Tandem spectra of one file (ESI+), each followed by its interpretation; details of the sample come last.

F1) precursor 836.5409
91.0543,12 "C7H7+";93.0699,10 "C7H9+";95.0856,20 "C7H11+";105.0699,11 "C8H9+";109.1010,12 "C8H13+"
119.0855,13 "C9H11+";120.9662,10;131.0852,12 "C10H11+";184.0730,78 "C5H15NO4P+";207.9976,58
341.3039,25 "C21H41O3+";651.5328,100;652.5996,16 "C44H78NO2+";748.4926,15 "C42H71NO8P+ (C4H8O2 lost)"
Result: Ion formula C46H79NO10P+; adduct and structure open. Likely class: Glycerophospholipids. Eluted at 2707 s.

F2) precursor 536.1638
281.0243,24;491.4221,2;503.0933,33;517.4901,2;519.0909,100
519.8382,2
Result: Likely siloxane background ion. This scan alone may not settle the call. Eluted at 2628 s.

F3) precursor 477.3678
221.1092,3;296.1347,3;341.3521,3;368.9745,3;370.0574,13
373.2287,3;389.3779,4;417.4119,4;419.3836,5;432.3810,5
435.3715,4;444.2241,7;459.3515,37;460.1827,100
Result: Best ion formula, uncertain: C28H49N2O4+. This scan alone may not settle the call. Some main peaks are unassigned, so the spectrum may be mixed. Eluted at 2071 s.

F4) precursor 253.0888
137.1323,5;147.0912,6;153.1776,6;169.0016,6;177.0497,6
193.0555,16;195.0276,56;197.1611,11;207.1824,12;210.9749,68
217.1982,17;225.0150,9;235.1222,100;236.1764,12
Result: No confident formula. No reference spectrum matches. Eluted at 2056 s.

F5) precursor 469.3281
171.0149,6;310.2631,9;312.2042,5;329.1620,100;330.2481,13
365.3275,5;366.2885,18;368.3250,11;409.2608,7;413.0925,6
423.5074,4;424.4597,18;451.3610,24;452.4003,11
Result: Best ion formula, uncertain: C28H46NaO4+. This ion alone may not settle the call. Eluted at 2430 s.

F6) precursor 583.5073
93.0701,19 "C7H9+";95.0855,46 "C7H11+";97.0648,22 "C6H9O+";107.0857,18 "C8H11+";109.1013,24 "C8H13+"
119.0855,21 "C9H11+";121.1013,42 "C9H13+";133.1012,20 "C10H13+";135.1169,21 "C10H15+";237.0790,80
238.0797,46;279.2680,92 "C19H35O+";285.2207,22 "C20H29O+";583.5085,100 "C39H67O3+ precursor"
Result: Best ion formula, uncertain: C39H67O3+. Eluted at 2800 s.

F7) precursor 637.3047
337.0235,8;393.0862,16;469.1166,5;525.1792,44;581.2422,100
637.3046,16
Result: Losses from the precursor: C4H8 to 581.2422. Ranked ion formulas (unconfirmed): C29H49O15+ 0.87. The first would be C29H48O15 as [M+H]+. Under C29H49O15+: assigned ions: 581.2422 C25H41O15+, 525.1792 C21H33O15+, 469.1166 C17H25O15+, 393.0862 C11H21O15+, 337.0235 C7H13O15+. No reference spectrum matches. Eluted at 2127 s.

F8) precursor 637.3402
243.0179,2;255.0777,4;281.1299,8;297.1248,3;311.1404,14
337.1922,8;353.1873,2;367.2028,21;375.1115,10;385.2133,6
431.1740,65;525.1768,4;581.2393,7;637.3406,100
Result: Ranked ion formulas (unconfirmed): C34H55O7P2+ 0.39. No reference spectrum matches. Eluted at 2612 s.

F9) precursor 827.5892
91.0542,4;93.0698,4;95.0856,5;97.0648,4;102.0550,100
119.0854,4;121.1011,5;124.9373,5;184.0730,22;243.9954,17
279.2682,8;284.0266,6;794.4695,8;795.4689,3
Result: Low-mass fragments fit 102.0550 C4H8NO2+, 95.0856 C7H11+. No confident formula. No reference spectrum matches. Eluted at 2773 s.

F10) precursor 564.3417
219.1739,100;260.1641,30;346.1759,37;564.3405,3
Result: Ranked ion formulas (unconfirmed): C33H46N3O5+ 0.45. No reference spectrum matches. Eluted at 2319 s.

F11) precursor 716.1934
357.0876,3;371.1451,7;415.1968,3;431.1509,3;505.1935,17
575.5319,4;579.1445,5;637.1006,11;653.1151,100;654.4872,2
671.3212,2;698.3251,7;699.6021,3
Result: Ranked ion formulas (unconfirmed): C35H35NNaO14+ 0.22. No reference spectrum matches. Eluted at 2236 s.

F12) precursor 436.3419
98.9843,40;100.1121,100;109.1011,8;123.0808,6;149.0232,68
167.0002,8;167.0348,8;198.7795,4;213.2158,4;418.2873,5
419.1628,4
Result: Low-mass fragments fit 123.0808 C8H11O+, 109.1011 C8H13+, 100.1121 C6H14N+. No confident formula. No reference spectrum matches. Eluted at 1934 s.

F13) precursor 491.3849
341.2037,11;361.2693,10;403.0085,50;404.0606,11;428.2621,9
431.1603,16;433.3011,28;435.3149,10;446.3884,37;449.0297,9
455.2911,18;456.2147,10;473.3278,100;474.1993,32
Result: Best ion formula, uncertain: C29H51N2O4+. This scan alone may not settle the call. Some main peaks are unassigned, so the spectrum may be mixed. Eluted at 2234 s.

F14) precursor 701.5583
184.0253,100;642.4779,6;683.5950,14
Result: Likely the lipid SM 34:2;O2 (C39H77N2O6P, [M+H]+). This ion alone may not settle the call. Eluted at 2630 s.

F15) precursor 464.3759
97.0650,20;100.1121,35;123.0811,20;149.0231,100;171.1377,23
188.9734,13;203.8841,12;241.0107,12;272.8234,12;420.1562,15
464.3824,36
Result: Low-mass fragments fit 123.0811 C8H11O+, 100.1121 C6H14N+, 97.0650 C6H9O+. Ranked ion formulas (unconfirmed): C25H54NO4S+ 0.23. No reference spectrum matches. Eluted at 2171 s.

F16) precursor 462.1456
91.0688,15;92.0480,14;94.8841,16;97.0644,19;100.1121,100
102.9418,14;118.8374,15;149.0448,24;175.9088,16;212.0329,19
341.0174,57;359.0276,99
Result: Likely siloxane background ion. Eluted at 2277 s.

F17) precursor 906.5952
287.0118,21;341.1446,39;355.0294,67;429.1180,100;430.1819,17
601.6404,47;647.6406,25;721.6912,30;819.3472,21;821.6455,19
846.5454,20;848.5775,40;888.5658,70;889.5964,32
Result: Best ion formula, uncertain: C47H87NO13P+. What was isolated is the M+2 isotope of that ion. Eluted at 2888 s.

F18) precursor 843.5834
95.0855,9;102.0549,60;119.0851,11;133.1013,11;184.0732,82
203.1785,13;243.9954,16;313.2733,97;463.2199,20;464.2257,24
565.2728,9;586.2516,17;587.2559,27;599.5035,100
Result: Low-mass fragments fit 133.1013 C10H13+, 119.0851 C9H11+, 102.0549 C4H8NO2+, 95.0855 C7H11+. No confident formula. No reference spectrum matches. Eluted at 2621 s.

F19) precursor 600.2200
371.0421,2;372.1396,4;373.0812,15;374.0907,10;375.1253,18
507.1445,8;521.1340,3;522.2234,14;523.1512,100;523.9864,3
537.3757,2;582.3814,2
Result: Ranked ion formulas (unconfirmed): C26H38N3O11S+ 0.09. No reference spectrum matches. Eluted at 1877 s.

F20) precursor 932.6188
266.2938,3;286.9900,100;287.9933,18;305.0003,7;341.3060,5 "C21H41O3+"
390.2436,3;466.7967,3;567.1248,3;639.7505,3;669.4700,3
677.1835,3;696.9160,3;714.5278,3;822.8114,3
Result: Tentatively the lipid PI 40:4 (C49H87O13P, [M+NH4]+). This scan alone may not settle the call. Eluted at 2830 s.

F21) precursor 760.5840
184.0005,100 "C3H7NO6P+";184.9341,5;281.1119,10;282.0569,4;283.0667,6
431.1533,4;503.2031,4;504.1848,5;505.1954,12;575.5404,40 "C38H71O3+"
619.5571,6;624.6194,3;742.6957,8;743.5331,4
Result: Likely the lipid PE 37:1 (C42H82NO8P, [M+H]+). Eluted at 2253 s.

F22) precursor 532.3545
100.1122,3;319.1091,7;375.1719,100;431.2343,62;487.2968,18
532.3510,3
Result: Losses from the precursor: C2H7N to 487.2968. Ranked ion formulas (unconfirmed): C31H51NO4P+ 0.20. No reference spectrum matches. Eluted at 1786 s.

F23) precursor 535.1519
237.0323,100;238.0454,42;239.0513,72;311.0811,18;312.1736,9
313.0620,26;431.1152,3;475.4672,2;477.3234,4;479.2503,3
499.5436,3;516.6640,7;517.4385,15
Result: Ranked ion formulas (unconfirmed): C22H28N2NaO12+ 0.29. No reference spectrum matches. Eluted at 2683 s.

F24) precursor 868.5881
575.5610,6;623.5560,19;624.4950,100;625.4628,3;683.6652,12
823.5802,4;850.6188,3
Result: Tentatively the lipid PS 41:6 (C47H80NO10P, [M+NH4]+). What was isolated is the M+1 isotope of that ion. Eluted at 2529 s.

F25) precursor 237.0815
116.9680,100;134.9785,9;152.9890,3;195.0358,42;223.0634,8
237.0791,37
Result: Probably not a sample metabolite as such: calcium adduct ion, CaC8H21O3S+. Eluted at 2702 s.

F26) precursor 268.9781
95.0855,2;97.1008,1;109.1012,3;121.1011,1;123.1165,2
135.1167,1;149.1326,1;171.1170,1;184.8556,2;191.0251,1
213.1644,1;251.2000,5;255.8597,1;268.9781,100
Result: No confident formula. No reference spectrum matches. Eluted at 2861 s.

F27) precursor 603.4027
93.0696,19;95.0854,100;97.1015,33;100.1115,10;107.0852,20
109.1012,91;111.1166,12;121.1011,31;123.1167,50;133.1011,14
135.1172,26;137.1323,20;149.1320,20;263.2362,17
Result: Low-mass fragments fit 149.1320 C11H17+, 137.1323 C10H17+, 135.1172 C10H15+, 133.1011 C10H13+, 123.1167 C9H15+, 121.1011 C9H13+, 111.1166 C8H15+, 109.1012 C8H13+, 107.0852 C8H11+, 100.1115 C6H14N+, 97.1015 C7H13+, 95.0854 C7H11+, 93.0696 C7H9+. No confident formula. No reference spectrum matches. Eluted at 1788 s.

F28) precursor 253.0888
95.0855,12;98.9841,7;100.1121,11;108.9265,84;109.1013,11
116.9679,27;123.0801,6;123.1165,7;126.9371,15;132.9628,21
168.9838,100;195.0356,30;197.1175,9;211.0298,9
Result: Low-mass fragments fit 123.1165 C9H15+, 109.1013 C8H13+, 95.0855 C7H11+. No confident formula. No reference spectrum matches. Eluted at 1742 s.

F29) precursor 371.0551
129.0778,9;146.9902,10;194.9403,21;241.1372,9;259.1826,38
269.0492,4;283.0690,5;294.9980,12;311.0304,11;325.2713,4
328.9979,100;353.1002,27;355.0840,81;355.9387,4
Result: Likely metal adduct ion. This scan alone may not settle the call. Eluted at 2383 s.

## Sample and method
Sample origin: Mus musculus
Acquired on: LTQ Orbitrap Velos Pro
Study design: Lipidomics of mouse lung after infection with wild-type or mutant H7N9 influenza virus, compared with mock inoculation. Lungs were collected at 1, 2, 4 and 7 days after infection with about 5 biological replicates per group.
Material: lung
Time: 7 days
Treatment: mock inoculation (PBS)
Method: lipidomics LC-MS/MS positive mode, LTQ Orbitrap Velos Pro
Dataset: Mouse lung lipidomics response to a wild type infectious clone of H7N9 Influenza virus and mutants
Tags: omics, lipidomics, H7N9
